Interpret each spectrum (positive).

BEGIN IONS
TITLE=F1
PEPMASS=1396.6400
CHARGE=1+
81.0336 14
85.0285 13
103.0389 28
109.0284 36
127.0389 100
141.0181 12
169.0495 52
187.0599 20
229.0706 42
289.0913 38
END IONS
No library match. Formula: undetermined. Small ions: 127.0389 C6H7O3+, 109.0284 C6H5O2+, 103.0389 C4H7O3+, 85.0285 C4H5O2+, 81.0336 C5H5O+. Elutes at 4.2 min.

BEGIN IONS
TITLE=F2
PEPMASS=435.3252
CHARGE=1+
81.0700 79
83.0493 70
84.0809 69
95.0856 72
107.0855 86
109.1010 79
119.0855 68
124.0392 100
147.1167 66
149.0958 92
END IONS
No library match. Formula candidates: C22H47N2O4S+ (100% of fragment height). Small ions: 147.1167 C11H15+, 124.0392 C6H6NO2+, 119.0855 C9H11+, 109.1010 C8H13+, 107.0855 C8H11+, 95.0856 C7H11+, 84.0809 C5H10N+, 83.0493 C5H7O+, 81.0700 C6H9+. Elutes at 4.2 min.

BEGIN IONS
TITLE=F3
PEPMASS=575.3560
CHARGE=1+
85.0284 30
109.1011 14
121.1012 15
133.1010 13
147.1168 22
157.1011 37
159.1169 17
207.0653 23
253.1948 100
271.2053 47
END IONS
[M+H]+ of C33H50O8; a weak lead is C=C1CCC2(OC1)OC1CC3C4CC=C5CC(OC6OC(CO)C(O)C(O)C6O)CCC5(C)C4CCC3(C)C1C2C or something close to it. (p = 0.52). Elutes at 4.1 min.
Structure candidates for C33H50O8 [M+H]+, most likely first: C=C1CCC2(OC1)OC1CC3C4CC=C5CC(OC6OC(CO)C(O)C(O)C6O)CCC5(C)C4CCC3(C)C1C2C (0.19); not listed (0.81)
Peak assignments: 271.2053: C19H27O+; 253.1948: C19H25+; 207.0653: C11H11O4+; 159.1169: C12H15+; 157.1011: C12H13+; 147.1168: C11H15+; 133.1010: C10H13+; 121.1012: C9H13+; 109.1011: C8H13+; 85.0284: C4H5O2+

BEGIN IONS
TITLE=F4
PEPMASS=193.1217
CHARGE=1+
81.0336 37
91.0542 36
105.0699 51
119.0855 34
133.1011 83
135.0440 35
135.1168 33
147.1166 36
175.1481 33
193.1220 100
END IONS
[M+H-H2O]+ of C12H18O3; a weak lead is Jasmonic acid, CCC=CCC1C(=O)CCC1CC(=O)O or something close to it. A better scan would help confirm this. (p = 0.54). Elutes at 4.1 min.
Structure candidates for C12H18O3 [M+H-H2O]+, most likely first: Jasmonic acid, CCC=CCC1C(=O)CCC1CC(=O)O (0.22); not listed (0.78)
Peak assignments: 193.1220: precursor; 147.1166: C11H15+; 135.1168: C10H15+; 135.0440: C8H7O2+; 133.1011: C10H13+; 119.0855: C9H11+; 105.0699: C8H9+; 91.0542: C7H7+; 81.0336: C5H5O+

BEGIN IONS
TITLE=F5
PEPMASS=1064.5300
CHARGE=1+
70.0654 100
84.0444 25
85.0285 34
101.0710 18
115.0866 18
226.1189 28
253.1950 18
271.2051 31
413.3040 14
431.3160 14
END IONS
Ion formula probably C53H70N13O11+. (p = 0.60). Elutes at 4.1 min.
Peak assignments: 271.2051: C19H27O+; 253.1950: C19H25+; 226.1189: C10H16N3O3+; 115.0866: C5H11N2O+; 101.0710: C4H9N2O+; 85.0285: C4H5O2+; 84.0444: C4H6NO+; 70.0654: C4H8N+

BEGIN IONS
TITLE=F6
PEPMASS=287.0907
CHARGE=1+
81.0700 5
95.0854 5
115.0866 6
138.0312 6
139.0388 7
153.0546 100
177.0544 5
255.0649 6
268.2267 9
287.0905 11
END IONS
Likely formula C16H14O5 ([M+H]+, ion C16H15O5+). (p = 0.79). Elutes at 4.0 min.
Structure candidates for C16H14O5 [M+H]+, most likely first: Nissolin, COc1c(O)ccc2c1OC1c3ccc(O)cc3OCC21 (0.18); Kushenin, COc1cc2c(cc1O)OC1c3ccc(O)cc3OCC21 (0.05); Vesticarpan, COc1ccc2c(c1O)OC1c3ccc(O)cc3OCC21 (0.04); not listed (0.73)
Peak assignments: 287.0905: precursor; 255.0649: C15H11O4+; 177.0544: C10H9O3+; 153.0546: C8H9O3+; 139.0388: C7H7O3+; 81.0700: C6H9+

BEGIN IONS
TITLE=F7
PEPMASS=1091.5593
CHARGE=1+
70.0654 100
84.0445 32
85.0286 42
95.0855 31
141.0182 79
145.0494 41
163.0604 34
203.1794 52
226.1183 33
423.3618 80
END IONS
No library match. Formula: undetermined. Small ions: 95.0855 C7H11+, 85.0286 C4H5O2+, 84.0445 C4H6NO+, 70.0654 C4H8N+. Elutes at 4.1 min.

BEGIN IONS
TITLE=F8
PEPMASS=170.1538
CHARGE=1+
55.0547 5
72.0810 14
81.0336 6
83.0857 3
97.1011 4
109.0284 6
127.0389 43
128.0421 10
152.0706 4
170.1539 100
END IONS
Ion formula C10H20NO+; adduct and structure open. Elutes at 4.2 min.

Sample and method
Source given for the study: C57BL/6N
Instrument: Q Exactive
Time: post stress
Method: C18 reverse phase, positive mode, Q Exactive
Material: control food
Latitude and longitude as deposited: 42.06 N, 87.67 W
Extract: methanol-water (1:1)
Dataset: ONR Primary - Stool
